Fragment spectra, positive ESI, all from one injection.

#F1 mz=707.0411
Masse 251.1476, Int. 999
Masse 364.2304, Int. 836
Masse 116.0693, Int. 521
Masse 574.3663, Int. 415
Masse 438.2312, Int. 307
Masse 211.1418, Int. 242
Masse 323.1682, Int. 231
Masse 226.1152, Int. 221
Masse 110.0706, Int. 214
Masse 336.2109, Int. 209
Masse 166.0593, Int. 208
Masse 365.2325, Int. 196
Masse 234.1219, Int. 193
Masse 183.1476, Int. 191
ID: Low-mass fragments fit 110.0706 C5H8N3+. Observed at 4.7 min.

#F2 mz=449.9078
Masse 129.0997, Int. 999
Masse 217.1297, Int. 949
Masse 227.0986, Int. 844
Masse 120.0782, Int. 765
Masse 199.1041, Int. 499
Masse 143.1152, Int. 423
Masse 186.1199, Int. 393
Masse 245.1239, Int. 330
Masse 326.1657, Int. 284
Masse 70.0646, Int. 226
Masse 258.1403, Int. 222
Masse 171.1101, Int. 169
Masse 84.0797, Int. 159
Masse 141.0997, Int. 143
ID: Low-mass fragments fit 70.0646 C4H8N+. Observed at 3.9 min.

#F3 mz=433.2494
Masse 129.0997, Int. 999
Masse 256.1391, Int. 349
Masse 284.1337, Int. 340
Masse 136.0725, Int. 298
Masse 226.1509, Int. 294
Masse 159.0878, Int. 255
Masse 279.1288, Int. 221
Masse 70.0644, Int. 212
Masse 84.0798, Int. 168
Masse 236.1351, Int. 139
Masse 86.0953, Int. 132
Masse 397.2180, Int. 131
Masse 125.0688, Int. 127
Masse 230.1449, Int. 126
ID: Low-mass fragments fit 70.0644 C4H8N+. Observed at 4.0 min.

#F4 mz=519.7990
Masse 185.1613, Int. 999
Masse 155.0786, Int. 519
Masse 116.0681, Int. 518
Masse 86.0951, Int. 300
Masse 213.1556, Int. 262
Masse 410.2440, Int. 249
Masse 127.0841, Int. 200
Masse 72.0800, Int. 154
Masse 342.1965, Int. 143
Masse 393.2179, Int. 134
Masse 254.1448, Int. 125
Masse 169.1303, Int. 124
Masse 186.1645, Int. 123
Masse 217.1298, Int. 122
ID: Low-mass fragments fit 72.0800 C4H10N+. Observed at 4.0 min.

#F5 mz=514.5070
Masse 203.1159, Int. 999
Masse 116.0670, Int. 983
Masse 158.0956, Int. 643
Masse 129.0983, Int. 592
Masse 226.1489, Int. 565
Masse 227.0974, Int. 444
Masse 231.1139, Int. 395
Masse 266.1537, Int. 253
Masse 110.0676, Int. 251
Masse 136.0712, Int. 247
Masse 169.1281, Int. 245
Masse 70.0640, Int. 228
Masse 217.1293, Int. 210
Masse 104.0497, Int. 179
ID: Low-mass fragments fit 158.0956 C11H12N+, 104.0497 C7H6N+. Observed at 4.4 min.

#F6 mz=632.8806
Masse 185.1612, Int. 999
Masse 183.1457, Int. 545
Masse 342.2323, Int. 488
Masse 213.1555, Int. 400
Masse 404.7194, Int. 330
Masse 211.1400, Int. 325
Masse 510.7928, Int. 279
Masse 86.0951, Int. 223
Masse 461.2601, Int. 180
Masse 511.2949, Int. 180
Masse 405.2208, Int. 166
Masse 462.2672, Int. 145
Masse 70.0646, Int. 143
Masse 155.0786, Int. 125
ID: Low-mass fragments fit 70.0646 C4H8N+. Observed at 4.7 min.

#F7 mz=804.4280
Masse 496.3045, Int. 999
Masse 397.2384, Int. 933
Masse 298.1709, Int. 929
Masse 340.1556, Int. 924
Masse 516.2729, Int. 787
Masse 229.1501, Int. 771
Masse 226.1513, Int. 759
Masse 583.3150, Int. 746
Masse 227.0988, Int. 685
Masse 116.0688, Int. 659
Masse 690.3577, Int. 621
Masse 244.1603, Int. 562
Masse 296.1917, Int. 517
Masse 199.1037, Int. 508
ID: No confident match or formula. Observed at 4.7 min.

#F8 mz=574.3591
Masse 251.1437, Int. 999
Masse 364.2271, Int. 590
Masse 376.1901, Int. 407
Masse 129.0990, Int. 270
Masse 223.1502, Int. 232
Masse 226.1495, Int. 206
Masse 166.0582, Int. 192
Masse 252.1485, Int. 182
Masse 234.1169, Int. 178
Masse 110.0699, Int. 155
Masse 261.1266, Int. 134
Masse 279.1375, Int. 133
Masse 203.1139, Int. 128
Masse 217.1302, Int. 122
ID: No annotation. Observed at 4.2 min.

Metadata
Source given for the study: food metagenome
Instrument: maXis
Preparation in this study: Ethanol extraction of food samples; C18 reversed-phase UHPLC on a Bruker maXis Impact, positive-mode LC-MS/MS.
This injection: food group: Infant_formula_NFS; method: C18 RP-UHPLC, positive mode, maXis Impact; extract: ethanol; material: Formula (go max)
Study: GFOP - Food - Plate15 grain
Tags: Global FoodOmics, GFOP, food, grain, metabolome, microbiome
Accession: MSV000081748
